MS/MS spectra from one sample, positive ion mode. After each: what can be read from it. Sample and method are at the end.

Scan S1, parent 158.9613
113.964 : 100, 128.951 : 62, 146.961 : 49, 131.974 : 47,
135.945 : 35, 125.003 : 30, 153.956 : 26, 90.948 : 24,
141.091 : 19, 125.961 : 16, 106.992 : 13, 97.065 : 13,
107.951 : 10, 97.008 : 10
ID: Likely inorganic or metal-containing ion. tR 1.4 min.

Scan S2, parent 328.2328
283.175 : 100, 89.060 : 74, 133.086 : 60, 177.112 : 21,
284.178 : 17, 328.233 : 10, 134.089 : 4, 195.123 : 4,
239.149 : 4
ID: [M+NH4]+ of C14H30O7; best candidate, uncertain: CCOCCOCCOCCOCCOCCOCCO. Class: Organooxygen compounds. tR 1.4 min.
Candidates for C14H30O7 [M+NH4]+, with the chance of each: CCOCCOCCOCCOCCOCCOCCO: 0.62 | none of these: 0.38
Peak assignments: 328.233 C14H34NO7+ precursor | 283.175 C12H27O7+ (C2H7N lost) | 239.149 C10H23O6+ (C4H11NO lost) | 195.123 C8H19O5+ | 89.060 C4H9O2+

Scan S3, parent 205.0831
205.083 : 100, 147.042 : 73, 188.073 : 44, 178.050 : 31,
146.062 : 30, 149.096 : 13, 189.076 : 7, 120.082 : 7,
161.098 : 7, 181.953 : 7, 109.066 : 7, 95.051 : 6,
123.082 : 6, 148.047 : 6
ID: Ion formula probably C10H14NaO3+. tR 1.4 min.

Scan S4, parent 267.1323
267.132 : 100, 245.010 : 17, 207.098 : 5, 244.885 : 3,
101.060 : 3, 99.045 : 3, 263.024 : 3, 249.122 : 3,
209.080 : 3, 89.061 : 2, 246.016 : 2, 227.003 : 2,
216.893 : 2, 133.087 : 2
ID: Neutral losses: H2O to 249.122. By mass alone: 101.060 C5H9O2+. tR 1.4 min.

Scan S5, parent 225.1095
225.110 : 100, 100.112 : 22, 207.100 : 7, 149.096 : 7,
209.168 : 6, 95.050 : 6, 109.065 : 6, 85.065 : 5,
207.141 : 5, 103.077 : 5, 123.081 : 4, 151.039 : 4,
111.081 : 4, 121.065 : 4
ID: Ion formula probably C10H18NaO4+. tR 1.4 min.
Peak assignments: 225.110 C10H18NaO4+ precursor | 207.100 C10H16NaO3+ (H2O lost) | 149.096 C10H13O+ (H5NaO3 lost) | 123.081 C8H11O+ | 121.065 C8H9O+ | 111.081 C7H11O+ | 109.065 C7H9O+ | 95.050 C6H7O+ | 85.065 C5H9O+

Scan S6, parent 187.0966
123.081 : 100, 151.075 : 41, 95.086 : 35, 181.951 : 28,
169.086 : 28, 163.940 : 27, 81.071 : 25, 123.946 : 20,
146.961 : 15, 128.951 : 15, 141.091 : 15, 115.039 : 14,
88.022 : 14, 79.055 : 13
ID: C9H15O4+; most likely C9H14O4 as [M+H]+. No structure assigned. This scan alone may not settle the call. tR 1.5 min.
Peak assignments: 169.086 C9H13O3+ (H2O lost) | 151.075 C9H11O2+ (2 H2O lost) | 141.091 C8H13O2+ (CH2O2 lost) | 123.081 C8H11O+ (CH2O2 + H2O lost) | 115.039 C5H7O3+ (C4H8O lost) | 95.086 C7H11+ (C2H4O4 lost) | 81.071 C6H9+ | 79.055 C6H7+

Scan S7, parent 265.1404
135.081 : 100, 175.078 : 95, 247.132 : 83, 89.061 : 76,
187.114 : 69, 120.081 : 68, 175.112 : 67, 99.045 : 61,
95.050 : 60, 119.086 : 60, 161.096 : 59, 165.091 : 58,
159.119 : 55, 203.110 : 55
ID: By mass alone: 99.045 C5H7O2+, 95.050 C6H7O+. tR 1.5 min.

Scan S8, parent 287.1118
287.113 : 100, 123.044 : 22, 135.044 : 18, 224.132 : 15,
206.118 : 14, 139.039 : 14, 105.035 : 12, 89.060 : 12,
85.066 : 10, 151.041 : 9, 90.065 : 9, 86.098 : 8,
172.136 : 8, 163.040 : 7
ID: By mass alone: 123.044 C7H7O2+, 89.060 C4H9O2+. Possible markers: 89.060 (polyethylene glycol unit). tR 1.5 min.

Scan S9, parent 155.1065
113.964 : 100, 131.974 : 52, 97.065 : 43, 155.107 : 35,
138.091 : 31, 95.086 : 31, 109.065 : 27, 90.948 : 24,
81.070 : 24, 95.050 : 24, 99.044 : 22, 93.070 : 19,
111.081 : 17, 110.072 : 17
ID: C9H15O2+; most likely C9H14O2 as [M+H]+. No structure assigned. tR 1.5 min.
Peak assignments: 155.107 C9H15O2+ precursor | 111.081 C7H11O+ (C2H4O lost) | 109.065 C7H9O+ (C2H6O lost) | 99.044 C5H7O2+ (C4H8 lost) | 97.065 C6H9O+ (C3H6O lost) | 95.086 C7H11+ (C2H4O2 lost) | 95.050 C6H7O+ (C3H8O lost) | 93.070 C7H9+ (C2H6O2 lost) | 81.070 C6H9+ (C3H6O2 lost)

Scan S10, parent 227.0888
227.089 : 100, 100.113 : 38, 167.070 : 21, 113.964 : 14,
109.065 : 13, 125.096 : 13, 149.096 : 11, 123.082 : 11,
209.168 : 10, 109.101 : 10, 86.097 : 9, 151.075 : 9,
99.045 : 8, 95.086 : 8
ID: By mass alone: 125.096 C8H13O+, 99.045 C5H7O2+, 95.086 C7H11+. tR 1.5 min.

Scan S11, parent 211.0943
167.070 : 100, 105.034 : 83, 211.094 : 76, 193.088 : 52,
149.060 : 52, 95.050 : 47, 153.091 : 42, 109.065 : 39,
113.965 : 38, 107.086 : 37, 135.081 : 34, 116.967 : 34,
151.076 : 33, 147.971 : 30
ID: Ion formula probably C9H16NaO4+. This spectrum alone may not be enough to confirm it. tR 1.6 min.

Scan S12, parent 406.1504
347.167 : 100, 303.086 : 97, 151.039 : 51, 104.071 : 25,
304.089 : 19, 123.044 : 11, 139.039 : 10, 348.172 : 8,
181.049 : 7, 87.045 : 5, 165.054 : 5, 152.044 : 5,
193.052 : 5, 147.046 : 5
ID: C20H24NO8+; most likely C20H23NO8 as [M+H]+. No structure assigned. tR 1.6 min.
Candidates for C20H23NO8 [M+H]+, with the chance of each: O=C(O)CCCNCc1c(O)cc(O)c2c1OC(c1ccc(O)c(O)c1)C(O)C2 (in silico): 0.14 | none of these: 0.86
Peak assignments: 303.086 C16H15O6+ | 181.049 C9H9O4+ | 165.054 C9H9O3+ | 151.039 C8H7O3+ | 139.039 C7H7O3+ | 123.044 C7H7O2+ | 104.071 C4H10NO2+ | 87.045 C4H7O2+

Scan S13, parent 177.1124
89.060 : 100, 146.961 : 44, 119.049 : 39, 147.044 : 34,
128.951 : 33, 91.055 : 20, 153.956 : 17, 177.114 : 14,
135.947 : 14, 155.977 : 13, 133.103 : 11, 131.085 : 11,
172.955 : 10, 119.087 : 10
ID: Ion formula probably C8H17O4+. This scan alone may not settle the call. Much of the strong signal is not assigned to this ion. tR 1.6 min.

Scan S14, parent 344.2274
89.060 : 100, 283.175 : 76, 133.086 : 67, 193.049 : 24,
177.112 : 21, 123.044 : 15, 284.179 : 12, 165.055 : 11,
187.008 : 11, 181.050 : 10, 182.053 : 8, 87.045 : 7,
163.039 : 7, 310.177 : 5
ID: Likely heptaethylene glycol, OCCOCCOCCOCCOCCOCCOCCO (C14H30O8, [M+NH4]+). Class: Organooxygen compounds. tR 1.6 min.
Candidates for C14H30O8 [M+NH4]+, with the chance of each: heptaethylene glycol, OCCOCCOCCOCCOCCOCCOCCO: 0.76 | none of these: 0.24
Peak assignments: 283.175 C12H27O7+ (*OCCOCCOCCOCCOCCOCCO) | 165.055 C9H9O3+ | 123.044 C7H7O2+ | 89.060 C4H9O2+ (*CCOCCO) | 87.045 C4H7O2+

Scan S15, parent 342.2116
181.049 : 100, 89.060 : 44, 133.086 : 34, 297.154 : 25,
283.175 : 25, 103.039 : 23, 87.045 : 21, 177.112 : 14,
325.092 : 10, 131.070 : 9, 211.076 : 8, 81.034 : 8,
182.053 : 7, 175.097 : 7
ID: Ion formula probably C14H32NO8+. tR 1.6 min.
Peak assignments: 297.154 C12H25O8+ (C2H7N lost) | 283.175 C12H27O7+ (C2H5NO lost) | 181.049 C9H9O4+ | 175.097 C8H15O4+ | 131.070 C6H11O3+ | 103.039 C4H7O3+ | 89.060 C4H9O2+ | 87.045 C4H7O2+ | 81.034 C5H5O+

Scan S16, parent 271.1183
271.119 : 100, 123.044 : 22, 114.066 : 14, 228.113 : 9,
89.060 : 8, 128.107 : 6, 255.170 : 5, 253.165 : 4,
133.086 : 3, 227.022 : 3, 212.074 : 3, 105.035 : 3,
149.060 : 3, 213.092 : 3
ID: Neutral losses: HNCO to 228.113. By mass alone: 128.107 C7H14NO+, 123.044 C7H7O2+, 89.060 C4H9O2+. Possible markers: 89.060 (polyethylene glycol unit). tR 1.7 min.

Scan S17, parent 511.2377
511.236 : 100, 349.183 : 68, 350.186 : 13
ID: Ion formula probably C20H40NaO13+. Another ion of the same compound would help confirm this. tR 1.7 min.
Peak assignments: 511.236 C20H40NaO13+ precursor | 349.183 C14H30NaO8+

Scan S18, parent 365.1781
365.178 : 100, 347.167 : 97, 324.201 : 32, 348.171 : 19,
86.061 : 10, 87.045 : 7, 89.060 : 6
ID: Neutral losses: H2O to 347.167. By mass alone: 89.060 C4H9O2+, 87.045 C4H7O2+, 86.061 C4H8NO+. tR 1.7 min.

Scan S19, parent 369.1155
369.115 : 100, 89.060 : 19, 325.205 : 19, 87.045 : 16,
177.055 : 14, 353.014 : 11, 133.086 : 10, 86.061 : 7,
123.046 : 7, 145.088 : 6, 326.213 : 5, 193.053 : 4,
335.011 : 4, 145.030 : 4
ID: By mass alone: 89.060 C4H9O2+, 87.045 C4H7O2+. Possible markers: 89.060 (polyethylene glycol unit). tR 1.7 min.

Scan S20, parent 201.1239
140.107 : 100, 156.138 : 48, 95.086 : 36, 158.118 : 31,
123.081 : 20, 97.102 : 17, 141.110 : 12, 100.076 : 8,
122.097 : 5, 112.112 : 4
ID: Ion formula probably C9H17N2O3+. This spectrum alone may not be enough to confirm it. tR 1.7 min.
Peak assignments: 158.118 C8H16NO2+ (HNCO lost) | 140.107 C8H14NO+ (CH3NO2 lost) | 123.081 C8H11O+ (CH6N2O2 lost) | 122.097 C8H12N+ (CH5NO3 lost) | 112.112 C7H14N+ (C2H3NO3 lost) | 100.076 C5H10NO+ | 97.102 C7H13+ | 95.086 C7H11+

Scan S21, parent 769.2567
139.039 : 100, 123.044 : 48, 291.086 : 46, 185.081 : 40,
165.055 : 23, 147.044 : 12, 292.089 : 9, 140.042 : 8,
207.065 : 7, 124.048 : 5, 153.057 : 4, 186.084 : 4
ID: Ion formula probably C35H45O19+. tR 1.8 min.
Peak assignments: 291.086 C15H15O6+ | 207.065 C11H11O4+ | 185.081 C9H13O4+ | 165.055 C9H9O3+ | 147.044 C9H7O2+ | 139.039 C7H7O3+ | 123.044 C7H7O2+

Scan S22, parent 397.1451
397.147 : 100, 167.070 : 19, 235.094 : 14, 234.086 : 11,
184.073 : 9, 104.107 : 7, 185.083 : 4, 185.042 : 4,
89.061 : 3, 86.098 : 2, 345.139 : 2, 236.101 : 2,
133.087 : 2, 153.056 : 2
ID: Neutral losses: C6H10O5 to 235.094. By mass alone: 104.107 C5H14NO+. Possible markers: 104.107 (choline). tR 1.8 min.

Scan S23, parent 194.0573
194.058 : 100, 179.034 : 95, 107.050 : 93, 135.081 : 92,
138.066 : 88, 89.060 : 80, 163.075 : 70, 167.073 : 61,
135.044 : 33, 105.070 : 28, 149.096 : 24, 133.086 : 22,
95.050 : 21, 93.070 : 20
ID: By mass alone: 138.066 C6H8N3O+, 95.050 C6H7O+, 89.060 C4H9O2+. Possible markers: 89.060 (polyethylene glycol unit). tR 1.8 min.

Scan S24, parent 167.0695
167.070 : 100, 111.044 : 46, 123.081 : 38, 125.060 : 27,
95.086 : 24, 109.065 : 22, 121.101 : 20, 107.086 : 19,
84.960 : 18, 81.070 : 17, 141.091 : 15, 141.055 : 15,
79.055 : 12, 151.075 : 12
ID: C9H11O3+; most likely C9H10O3 as [M+H]+. No structure assigned. tR 1.8 min.
Candidates for C9H10O3 [M+H]+, with the chance of each: Acetovanillone, COc1cc(C(C)=O)ccc1O: 0.04 | 3-(4-hydroxyphenyl)propionic acid, O=C(O)CCc1ccc(O)cc1: 0.03 | 2-methyl-3,5-dioxatricyclo[5.2.1.02,6]dec-8-en-4-one, CC12OC(=O)OC1C1C=CC2C1: 0.03 | none of these: 0.90
Peak assignments: 167.070 C9H11O3+ precursor | 141.055 C7H9O3+ (C2H2 lost) | 125.060 C7H9O2+ (C2H2O lost) | 123.081 C8H11O+ (CO2 lost) | 111.044 C6H7O2+ (C3H4O lost) | 109.065 C7H9O+ (C2H2O2 lost) | 95.086 C7H11+ (C2O3 lost) | 81.070 C6H9+ (C3H2O3 lost) | 79.055 C6H7+ (C3H4O3 lost)

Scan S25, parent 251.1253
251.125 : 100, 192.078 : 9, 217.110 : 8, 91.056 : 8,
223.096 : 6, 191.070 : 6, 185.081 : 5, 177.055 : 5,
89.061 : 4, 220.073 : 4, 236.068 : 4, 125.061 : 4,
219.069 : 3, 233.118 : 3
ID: Composition C12H20NaO4+; not identified further. This scan alone may not settle the call. tR 1.9 min.

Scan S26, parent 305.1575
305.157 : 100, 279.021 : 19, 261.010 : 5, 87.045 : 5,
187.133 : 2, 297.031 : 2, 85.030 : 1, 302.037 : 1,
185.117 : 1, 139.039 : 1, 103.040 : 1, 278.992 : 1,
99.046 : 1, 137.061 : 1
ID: Composition C12H26NaO7+; not identified further. Another ion of the same compound would help confirm this. tR 1.9 min.

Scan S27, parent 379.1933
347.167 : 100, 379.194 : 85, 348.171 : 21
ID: Ion formula probably C22H24FN4O+. tR 1.9 min.
Peak assignments: 379.194 C22H24FN4O+ precursor | 347.167 C21H20FN4+ (CH4O lost)

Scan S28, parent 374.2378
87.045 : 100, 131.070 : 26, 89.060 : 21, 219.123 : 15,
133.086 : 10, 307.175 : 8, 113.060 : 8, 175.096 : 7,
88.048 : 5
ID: By mass alone: 131.070 C6H11O3+, 113.060 C6H9O2+, 89.060 C4H9O2+, 87.045 C4H7O2+. Possible markers: 89.060 (polyethylene glycol unit). tR 2.0 min.

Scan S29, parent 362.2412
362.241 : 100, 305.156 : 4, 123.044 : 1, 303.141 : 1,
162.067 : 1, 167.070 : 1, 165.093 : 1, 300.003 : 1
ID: Composition C18H33N3NaO3+; not identified further. Another ion of the same compound would help confirm this. tR 2.0 min.

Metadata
Organism or sample type: Homo sapiens
Mass spectrometer: Q Exactive
Preparation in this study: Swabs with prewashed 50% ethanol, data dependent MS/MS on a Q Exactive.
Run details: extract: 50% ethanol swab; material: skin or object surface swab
Study: MS Group 4 Person 4.1 through 4.4
